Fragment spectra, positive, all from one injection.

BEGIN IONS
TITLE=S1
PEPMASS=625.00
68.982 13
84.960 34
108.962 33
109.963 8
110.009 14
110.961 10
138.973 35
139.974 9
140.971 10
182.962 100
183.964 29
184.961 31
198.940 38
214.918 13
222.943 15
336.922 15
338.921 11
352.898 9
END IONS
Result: Reads as inorganic or metal-containing ion. It comes off at 0.4 min.

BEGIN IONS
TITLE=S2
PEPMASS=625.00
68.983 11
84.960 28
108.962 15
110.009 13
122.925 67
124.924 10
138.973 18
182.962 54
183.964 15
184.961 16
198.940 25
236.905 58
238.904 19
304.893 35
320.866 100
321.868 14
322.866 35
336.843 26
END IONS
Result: Reads as inorganic or metal-containing ion. It comes off at 0.4 min.

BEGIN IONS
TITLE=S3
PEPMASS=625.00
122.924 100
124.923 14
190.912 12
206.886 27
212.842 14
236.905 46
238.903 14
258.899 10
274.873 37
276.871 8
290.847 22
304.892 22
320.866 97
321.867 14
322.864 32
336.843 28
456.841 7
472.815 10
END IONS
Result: Reads as inorganic or metal-containing ion. It comes off at 0.4 min.

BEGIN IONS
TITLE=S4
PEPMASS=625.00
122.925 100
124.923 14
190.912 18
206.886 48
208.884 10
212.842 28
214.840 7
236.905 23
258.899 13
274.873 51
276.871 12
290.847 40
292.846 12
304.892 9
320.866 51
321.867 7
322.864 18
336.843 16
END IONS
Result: Reads as inorganic or metal-containing ion. It comes off at 0.4 min.

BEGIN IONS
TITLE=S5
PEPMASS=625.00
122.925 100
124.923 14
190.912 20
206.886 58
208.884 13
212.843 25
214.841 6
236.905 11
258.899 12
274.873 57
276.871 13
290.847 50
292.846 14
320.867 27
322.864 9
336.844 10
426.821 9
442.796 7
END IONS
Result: Reads as inorganic or metal-containing ion. It comes off at 0.4 min.

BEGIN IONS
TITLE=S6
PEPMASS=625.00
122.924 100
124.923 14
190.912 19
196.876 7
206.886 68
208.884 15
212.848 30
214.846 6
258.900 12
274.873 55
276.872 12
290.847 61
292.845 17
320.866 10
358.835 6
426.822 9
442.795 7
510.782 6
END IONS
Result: Reads as inorganic or metal-containing ion. It comes off at 0.4 min.

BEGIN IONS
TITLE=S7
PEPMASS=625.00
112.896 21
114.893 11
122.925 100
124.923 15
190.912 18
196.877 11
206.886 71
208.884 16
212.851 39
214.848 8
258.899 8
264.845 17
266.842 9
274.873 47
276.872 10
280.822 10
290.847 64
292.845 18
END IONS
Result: Reads as inorganic or metal-containing ion. It comes off at 0.4 min.

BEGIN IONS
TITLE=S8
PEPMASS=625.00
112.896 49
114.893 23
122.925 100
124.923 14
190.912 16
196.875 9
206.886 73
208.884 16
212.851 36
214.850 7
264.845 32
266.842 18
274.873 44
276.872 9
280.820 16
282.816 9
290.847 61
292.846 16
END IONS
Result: Reads as inorganic or metal-containing ion. It comes off at 0.4 min.

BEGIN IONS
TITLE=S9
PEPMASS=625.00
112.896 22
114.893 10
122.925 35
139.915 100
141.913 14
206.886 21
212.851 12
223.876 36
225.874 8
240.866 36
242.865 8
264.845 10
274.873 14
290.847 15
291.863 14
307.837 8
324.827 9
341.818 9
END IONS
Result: Reads as inorganic or metal-containing ion. It comes off at 0.4 min.

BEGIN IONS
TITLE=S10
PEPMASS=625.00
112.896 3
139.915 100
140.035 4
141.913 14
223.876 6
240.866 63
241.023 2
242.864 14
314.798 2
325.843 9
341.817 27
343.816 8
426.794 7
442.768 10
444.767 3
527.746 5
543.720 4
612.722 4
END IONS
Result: Reads as inorganic or metal-containing ion. It comes off at 0.4 min.

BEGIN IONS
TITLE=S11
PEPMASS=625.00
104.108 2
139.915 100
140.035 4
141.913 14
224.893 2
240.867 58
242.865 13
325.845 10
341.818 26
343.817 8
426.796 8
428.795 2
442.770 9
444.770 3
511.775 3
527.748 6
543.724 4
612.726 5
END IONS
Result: Reads as inorganic or metal-containing ion. It comes off at 0.4 min.

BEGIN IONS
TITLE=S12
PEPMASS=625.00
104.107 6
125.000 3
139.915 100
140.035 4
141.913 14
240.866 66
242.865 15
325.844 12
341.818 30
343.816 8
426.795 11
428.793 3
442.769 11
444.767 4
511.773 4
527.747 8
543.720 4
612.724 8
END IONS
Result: Reads as inorganic or metal-containing ion. It comes off at 0.4 min.

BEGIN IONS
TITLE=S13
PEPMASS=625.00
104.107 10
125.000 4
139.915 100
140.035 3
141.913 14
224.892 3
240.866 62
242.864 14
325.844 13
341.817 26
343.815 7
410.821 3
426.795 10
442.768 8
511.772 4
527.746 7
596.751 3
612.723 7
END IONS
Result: Reads as inorganic or metal-containing ion. It comes off at 0.4 min.

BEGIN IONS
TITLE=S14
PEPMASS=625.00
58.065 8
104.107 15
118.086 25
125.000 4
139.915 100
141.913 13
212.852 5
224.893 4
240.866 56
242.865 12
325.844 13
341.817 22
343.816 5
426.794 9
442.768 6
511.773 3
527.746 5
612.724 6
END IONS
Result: Reads as inorganic or metal-containing ion. It comes off at 0.4 min.

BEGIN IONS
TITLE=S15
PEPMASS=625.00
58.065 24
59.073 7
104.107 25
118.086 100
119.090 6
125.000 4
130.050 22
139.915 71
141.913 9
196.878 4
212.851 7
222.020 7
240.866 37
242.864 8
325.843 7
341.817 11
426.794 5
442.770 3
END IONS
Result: Reads as inorganic or metal-containing ion. A better scan would help confirm this. It comes off at 0.4 min.

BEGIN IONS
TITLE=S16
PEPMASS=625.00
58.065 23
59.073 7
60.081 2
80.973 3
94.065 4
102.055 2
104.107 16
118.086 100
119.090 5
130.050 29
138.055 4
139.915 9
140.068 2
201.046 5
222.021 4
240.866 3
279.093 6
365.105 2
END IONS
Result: Reads as inorganic or metal-containing ion. A better scan would help confirm this. It comes off at 0.4 min.

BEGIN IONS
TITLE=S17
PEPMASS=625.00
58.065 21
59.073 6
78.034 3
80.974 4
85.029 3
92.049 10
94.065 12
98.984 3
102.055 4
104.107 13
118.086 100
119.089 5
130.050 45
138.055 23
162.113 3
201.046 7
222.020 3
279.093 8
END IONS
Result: Reads as inorganic or metal-containing ion. A better scan would help confirm this. It comes off at 0.5 min.

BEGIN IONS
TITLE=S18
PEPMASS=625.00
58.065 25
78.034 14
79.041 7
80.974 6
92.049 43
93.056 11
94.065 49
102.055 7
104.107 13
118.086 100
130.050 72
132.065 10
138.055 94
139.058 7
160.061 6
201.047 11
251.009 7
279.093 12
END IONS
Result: Reads as inorganic or metal-containing ion. A better scan would help confirm this. It comes off at 0.5 min.

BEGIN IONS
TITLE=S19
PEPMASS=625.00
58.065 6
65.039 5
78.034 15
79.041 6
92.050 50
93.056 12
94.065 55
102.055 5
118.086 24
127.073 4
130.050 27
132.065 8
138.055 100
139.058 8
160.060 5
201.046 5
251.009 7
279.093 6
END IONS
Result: Reads as inorganic or metal-containing ion. A better scan would help confirm this. It comes off at 0.5 min.

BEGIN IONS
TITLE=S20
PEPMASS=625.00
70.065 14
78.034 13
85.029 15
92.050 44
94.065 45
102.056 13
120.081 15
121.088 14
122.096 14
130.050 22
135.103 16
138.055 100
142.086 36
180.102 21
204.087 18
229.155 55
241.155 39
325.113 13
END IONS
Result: Reads as inorganic or metal-containing ion. A better scan would help confirm this. It comes off at 0.5 min.

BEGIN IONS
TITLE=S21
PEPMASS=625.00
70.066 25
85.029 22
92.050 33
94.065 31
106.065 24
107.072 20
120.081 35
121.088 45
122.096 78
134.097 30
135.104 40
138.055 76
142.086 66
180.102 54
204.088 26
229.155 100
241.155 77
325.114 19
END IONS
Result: Reads as inorganic or metal-containing ion. A better scan would help confirm this. It comes off at 0.5 min.

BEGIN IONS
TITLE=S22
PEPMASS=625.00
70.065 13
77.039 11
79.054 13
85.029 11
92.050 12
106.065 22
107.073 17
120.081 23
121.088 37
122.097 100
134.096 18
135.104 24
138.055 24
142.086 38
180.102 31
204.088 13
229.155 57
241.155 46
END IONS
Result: Reads as inorganic or metal-containing ion. A better scan would help confirm this. It comes off at 0.5 min.

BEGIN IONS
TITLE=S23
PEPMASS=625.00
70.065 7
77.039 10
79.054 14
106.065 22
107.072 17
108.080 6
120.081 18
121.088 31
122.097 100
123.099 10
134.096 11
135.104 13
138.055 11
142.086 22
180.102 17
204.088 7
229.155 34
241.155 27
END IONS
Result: Reads as inorganic or metal-containing ion. A better scan would help confirm this. It comes off at 0.5 min.

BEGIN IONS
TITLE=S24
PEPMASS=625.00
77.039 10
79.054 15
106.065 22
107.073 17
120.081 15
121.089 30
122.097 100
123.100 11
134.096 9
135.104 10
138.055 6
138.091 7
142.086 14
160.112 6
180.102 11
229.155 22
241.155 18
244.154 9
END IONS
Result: Reads as inorganic or metal-containing ion. A better scan would help confirm this. It comes off at 0.5 min.

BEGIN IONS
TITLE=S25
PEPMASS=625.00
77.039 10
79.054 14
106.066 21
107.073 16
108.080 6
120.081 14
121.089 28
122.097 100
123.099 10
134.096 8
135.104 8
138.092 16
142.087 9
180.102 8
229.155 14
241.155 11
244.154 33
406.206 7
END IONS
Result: Reads as inorganic or metal-containing ion. A better scan would help confirm this. It comes off at 0.5 min.

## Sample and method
Source given for the study: cover crops
Method: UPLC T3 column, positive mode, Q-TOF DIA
Material: root exudate
Setting: hydroponic
Study: CoverCrop RootExudates LCMS/MS DIA
Keywords: cover crops, root exudates
